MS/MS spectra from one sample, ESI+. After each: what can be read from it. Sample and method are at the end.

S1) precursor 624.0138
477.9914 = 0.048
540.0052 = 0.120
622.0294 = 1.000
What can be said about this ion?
Reads as inorganic or metal-containing ion. This scan alone may not settle the call. Retention 4 s.

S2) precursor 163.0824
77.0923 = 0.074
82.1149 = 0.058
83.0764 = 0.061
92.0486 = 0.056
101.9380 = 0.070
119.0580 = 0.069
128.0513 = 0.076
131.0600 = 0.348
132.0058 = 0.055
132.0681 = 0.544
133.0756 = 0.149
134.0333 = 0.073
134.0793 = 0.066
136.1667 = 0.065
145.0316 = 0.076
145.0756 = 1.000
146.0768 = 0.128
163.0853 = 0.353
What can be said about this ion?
Tentative composition C7H12N2NaO+. This ion alone may not settle the call. Retention 33 s.

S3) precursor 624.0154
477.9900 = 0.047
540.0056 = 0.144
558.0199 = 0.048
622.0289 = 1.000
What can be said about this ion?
Reads as inorganic or metal-containing ion. This scan alone may not settle the call. Retention 87 s.

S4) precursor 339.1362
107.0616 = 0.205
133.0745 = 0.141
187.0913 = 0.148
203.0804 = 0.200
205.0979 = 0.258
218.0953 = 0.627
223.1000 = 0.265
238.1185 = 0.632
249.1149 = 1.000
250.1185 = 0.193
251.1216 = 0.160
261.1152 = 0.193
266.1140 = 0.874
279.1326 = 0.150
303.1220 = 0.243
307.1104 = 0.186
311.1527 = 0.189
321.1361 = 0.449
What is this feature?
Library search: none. No confident formula. Mass differences fit CH4O to 307.1104. Retention 148 s.

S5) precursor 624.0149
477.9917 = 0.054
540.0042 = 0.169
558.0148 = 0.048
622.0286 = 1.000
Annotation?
Reads as inorganic or metal-containing ion. This scan alone may not settle the call. Retention 148 s.

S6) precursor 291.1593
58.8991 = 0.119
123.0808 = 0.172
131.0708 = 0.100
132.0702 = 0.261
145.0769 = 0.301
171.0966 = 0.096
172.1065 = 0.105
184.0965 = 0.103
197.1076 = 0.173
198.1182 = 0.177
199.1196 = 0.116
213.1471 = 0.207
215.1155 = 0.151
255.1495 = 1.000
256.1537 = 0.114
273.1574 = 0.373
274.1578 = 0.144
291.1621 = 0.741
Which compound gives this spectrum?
Tentative composition C18H19N4+. This scan alone may not settle the call. Some main peaks are unassigned, so the spectrum may be mixed. Retention 156 s.

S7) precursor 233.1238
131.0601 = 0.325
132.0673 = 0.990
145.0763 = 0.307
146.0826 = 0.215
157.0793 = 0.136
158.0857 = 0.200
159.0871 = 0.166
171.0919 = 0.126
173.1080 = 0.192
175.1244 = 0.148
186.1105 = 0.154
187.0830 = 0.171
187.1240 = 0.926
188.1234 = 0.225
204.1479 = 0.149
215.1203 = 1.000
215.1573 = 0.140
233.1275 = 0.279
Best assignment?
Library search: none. No confident formula. Mass differences fit C2H6O to 187.0830. Retention 162 s.

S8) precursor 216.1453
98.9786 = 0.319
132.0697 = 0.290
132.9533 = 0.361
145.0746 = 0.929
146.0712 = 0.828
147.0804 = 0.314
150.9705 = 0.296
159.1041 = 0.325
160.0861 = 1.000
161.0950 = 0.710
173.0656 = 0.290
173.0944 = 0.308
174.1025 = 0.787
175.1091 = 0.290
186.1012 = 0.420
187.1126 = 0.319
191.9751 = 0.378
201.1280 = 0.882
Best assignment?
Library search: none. No confident formula. Retention 174 s.

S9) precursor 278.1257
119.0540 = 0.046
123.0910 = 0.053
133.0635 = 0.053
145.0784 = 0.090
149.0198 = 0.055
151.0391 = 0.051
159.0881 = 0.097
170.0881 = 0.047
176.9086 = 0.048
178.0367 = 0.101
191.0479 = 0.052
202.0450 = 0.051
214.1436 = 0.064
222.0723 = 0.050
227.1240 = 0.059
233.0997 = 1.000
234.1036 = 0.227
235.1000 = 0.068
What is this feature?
Tentative composition C15H17N3NaO+. This ion alone may not settle the call. Some main peaks are unassigned, so the spectrum may be mixed. Retention 184 s.

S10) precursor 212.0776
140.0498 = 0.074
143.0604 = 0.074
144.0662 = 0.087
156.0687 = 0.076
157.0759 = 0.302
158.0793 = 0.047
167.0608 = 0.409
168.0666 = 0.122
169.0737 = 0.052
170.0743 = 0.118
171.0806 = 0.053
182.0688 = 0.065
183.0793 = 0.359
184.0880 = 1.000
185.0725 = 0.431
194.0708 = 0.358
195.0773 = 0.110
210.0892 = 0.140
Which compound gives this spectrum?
Probably not a sample metabolite as such: calcium adduct ion, CaC9H18NS+. Retention 191 s.

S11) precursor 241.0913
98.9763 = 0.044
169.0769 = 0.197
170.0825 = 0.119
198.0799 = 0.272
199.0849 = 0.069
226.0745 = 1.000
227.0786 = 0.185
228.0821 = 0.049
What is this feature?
Probably not a sample metabolite as such: calcium adduct ion, CaC9H19N3S+. Retention 192 s.

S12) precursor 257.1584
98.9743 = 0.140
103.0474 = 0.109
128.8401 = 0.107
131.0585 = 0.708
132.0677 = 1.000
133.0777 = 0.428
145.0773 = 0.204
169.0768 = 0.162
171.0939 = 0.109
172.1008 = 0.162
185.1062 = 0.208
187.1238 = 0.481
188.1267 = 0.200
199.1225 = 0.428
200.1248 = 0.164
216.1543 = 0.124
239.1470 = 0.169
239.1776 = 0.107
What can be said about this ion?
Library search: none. No confident formula. Mass differences fit H2O to 239.1470. Retention 195 s.

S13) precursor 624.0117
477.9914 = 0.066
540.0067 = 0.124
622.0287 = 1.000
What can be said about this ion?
Reads as inorganic or metal-containing ion. This scan alone may not settle the call. Retention 212 s.

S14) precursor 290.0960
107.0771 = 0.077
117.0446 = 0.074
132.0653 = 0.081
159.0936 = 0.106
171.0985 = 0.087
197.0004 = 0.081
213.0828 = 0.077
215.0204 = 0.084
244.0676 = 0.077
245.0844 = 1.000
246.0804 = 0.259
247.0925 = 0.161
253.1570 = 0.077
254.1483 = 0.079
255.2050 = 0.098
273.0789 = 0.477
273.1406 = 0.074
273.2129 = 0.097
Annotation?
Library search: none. No confident formula. Mass differences fit HNCO to 247.0925. Small ions: 132.0653 C5H10NO3+. Retention 222 s.

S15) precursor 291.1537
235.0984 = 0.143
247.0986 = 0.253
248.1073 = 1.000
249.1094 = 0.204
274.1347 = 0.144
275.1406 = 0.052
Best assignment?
Reads as metal adduct ion. Retention 229 s.

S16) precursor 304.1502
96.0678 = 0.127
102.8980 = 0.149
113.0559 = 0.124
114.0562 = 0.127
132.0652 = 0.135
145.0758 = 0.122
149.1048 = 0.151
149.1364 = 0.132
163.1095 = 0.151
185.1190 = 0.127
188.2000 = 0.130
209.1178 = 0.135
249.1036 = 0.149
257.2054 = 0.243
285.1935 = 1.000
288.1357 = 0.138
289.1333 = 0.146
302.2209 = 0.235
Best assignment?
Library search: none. No confident formula. Small ions: 132.0652 C5H10NO3+, 114.0562 C5H8NO2+. Retention 230 s.

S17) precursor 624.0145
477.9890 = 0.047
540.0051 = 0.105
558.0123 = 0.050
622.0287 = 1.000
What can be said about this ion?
Reads as inorganic or metal-containing ion. This scan alone may not settle the call. Retention 242 s.

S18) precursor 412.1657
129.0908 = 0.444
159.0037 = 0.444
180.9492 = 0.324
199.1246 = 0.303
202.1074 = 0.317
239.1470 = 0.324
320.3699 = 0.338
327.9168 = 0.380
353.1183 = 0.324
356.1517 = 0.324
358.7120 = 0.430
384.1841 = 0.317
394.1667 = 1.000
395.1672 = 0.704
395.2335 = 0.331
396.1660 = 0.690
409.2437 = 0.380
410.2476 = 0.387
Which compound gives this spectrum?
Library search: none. No confident formula. Retention 263 s.

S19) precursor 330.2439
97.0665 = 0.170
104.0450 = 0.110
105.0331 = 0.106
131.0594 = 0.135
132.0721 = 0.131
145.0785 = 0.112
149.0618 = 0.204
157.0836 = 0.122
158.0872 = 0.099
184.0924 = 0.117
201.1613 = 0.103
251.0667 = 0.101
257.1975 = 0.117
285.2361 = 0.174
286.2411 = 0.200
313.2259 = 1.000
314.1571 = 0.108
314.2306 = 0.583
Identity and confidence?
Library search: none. No confident formula. Small ions: 97.0665 C6H9O+. Retention 265 s.

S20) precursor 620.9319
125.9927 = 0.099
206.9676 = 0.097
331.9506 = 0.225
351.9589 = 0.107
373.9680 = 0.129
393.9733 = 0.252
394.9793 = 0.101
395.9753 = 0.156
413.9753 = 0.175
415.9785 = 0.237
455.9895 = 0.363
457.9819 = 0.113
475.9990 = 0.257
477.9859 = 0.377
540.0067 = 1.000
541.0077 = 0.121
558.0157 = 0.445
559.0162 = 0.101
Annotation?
Reads as inorganic or metal-containing ion. Retention 266 s.

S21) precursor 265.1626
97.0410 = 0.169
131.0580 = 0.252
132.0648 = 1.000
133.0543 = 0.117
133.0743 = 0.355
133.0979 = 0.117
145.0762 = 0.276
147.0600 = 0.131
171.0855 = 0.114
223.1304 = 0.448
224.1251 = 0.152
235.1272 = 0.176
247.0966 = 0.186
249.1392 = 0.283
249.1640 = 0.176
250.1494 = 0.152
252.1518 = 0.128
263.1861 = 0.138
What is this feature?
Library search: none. No confident formula. Small ions: 97.0410 C4H5N2O+. Retention 269 s.

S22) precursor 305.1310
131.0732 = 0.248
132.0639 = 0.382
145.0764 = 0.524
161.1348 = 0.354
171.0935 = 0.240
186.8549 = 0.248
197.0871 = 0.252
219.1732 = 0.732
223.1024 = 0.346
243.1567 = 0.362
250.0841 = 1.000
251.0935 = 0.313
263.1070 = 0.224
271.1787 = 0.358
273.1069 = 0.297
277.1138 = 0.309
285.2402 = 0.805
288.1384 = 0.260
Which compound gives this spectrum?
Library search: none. No confident formula. Mass differences fit CH4O to 273.1069. Small ions: 132.0639 C5H10NO3+. Retention 274 s.

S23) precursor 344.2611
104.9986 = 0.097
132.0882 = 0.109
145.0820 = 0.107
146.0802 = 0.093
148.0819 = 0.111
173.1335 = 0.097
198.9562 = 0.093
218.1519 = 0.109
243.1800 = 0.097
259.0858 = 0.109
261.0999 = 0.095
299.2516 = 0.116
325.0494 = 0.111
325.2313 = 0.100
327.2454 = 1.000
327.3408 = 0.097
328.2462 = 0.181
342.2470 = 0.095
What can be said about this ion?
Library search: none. No confident formula. Retention 283 s.

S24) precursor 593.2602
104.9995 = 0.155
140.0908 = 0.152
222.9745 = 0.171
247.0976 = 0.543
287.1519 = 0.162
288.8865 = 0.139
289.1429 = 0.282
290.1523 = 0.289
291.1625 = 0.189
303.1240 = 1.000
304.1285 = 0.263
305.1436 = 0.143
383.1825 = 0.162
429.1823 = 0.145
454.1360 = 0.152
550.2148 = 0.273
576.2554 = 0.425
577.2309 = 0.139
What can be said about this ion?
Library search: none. Tentative formulas, best first: C28H41N4O8S+ (score 0.37, explains 88%). Retention 300 s.

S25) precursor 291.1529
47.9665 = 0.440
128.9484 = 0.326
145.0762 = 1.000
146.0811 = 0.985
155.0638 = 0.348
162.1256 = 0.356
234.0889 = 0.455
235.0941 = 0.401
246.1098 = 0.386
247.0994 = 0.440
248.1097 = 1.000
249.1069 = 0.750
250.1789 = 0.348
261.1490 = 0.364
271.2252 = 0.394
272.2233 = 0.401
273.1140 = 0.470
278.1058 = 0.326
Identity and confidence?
The ion at 146.0811 would be the monomer if this is a proton-bound dimer. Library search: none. No confident formula. Mass differences fit C3H6 to 249.1069, C4H8 to 235.0941. Retention 301 s.

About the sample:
MS platform: impact
Study design: Marine sea surface water and sea spray aerosol samples were collected over a period of weeks in a mesocosm-type study (CAICE). Surface water was extracted on C18 or carbon (CARB) solid-phase filters and compared with aerosol samples by LC-MS.
Extract: C18 solid-phase filter
Method: injection 20 uL
Material: sea surface water
Dataset: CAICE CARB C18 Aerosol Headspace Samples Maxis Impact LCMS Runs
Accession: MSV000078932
